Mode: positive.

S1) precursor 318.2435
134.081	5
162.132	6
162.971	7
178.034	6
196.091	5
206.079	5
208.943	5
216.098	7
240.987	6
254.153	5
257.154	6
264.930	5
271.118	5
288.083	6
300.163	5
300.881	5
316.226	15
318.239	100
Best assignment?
Ion formula probably C20H32NO2+. RT = 314 s

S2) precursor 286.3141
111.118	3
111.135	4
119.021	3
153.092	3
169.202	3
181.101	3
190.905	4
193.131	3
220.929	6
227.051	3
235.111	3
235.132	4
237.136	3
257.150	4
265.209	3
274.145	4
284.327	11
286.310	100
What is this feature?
Ion formula probably C18H40NO+. This scan alone may not settle the call. RT = 447 s

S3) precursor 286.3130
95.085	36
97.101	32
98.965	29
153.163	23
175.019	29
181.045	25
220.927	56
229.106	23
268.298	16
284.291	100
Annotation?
Ion formula probably C18H40NO+. This scan alone may not settle the call. RT = 544 s

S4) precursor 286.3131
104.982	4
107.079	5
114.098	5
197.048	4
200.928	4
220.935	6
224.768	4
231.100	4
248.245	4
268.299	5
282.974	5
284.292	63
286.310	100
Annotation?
Ion formula probably C18H40NO+. This scan alone may not settle the call. RT = 546 s

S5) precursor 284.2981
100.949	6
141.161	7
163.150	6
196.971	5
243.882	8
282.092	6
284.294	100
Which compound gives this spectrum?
Ion formula probably C18H38NO+. This scan alone may not settle the call. RT = 637 s

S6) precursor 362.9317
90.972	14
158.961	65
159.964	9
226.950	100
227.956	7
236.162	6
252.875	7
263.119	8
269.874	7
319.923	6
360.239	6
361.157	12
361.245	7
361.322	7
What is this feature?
Likely inorganic or metal-containing ion. (p = 0.80). RT = 668 s

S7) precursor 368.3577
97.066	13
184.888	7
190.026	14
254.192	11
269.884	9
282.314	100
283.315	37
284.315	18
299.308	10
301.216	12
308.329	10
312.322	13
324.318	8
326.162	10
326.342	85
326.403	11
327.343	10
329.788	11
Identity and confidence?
Ion formula probably C23H46NO2+. (p = 0.78). RT = 685 s.
Peaks:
97.066 C6H9O+
282.314 C19H40N+ (C4H6O2 lost)
308.329 C21H42N+ (C2H4O2 lost)
326.342 C21H44NO+ (C2H2O lost)

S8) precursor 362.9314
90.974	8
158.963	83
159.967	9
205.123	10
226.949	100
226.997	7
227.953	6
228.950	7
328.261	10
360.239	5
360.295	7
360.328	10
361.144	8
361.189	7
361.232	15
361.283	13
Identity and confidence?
Likely inorganic or metal-containing ion. (p = 0.80). RT = 702 s

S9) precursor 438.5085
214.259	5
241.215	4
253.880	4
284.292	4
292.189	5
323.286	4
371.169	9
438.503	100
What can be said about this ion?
Ion formula probably C30H64N+. This scan alone may not settle the call. RT = 709 s

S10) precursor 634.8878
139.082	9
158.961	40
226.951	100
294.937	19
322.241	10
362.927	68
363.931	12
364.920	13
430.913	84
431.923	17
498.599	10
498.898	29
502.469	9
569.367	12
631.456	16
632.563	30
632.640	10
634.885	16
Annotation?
Likely inorganic or metal-containing ion. This scan alone may not settle the call. (p = 0.69). RT = 719 s

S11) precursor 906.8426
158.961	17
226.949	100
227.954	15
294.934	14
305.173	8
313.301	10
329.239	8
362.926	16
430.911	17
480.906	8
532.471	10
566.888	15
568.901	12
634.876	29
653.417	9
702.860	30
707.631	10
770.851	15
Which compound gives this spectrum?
Ion formula probably C57H112NO6+. This scan alone may not settle the call. Much of the strong signal is not assigned to this ion. RT = 726 s

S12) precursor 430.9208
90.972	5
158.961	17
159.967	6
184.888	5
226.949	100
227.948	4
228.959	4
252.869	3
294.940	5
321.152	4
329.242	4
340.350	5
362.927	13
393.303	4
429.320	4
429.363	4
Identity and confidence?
Likely inorganic or metal-containing ion. (p = 0.80). RT = 737 s

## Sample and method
Species: Cyanobacteria
Mass spectrometer: maXis
Preparation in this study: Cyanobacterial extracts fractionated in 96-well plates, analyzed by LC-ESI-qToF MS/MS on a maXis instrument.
Method: LC-ESI-qToF MS/MS, maXis
Data set: Cyanobacteria
Repository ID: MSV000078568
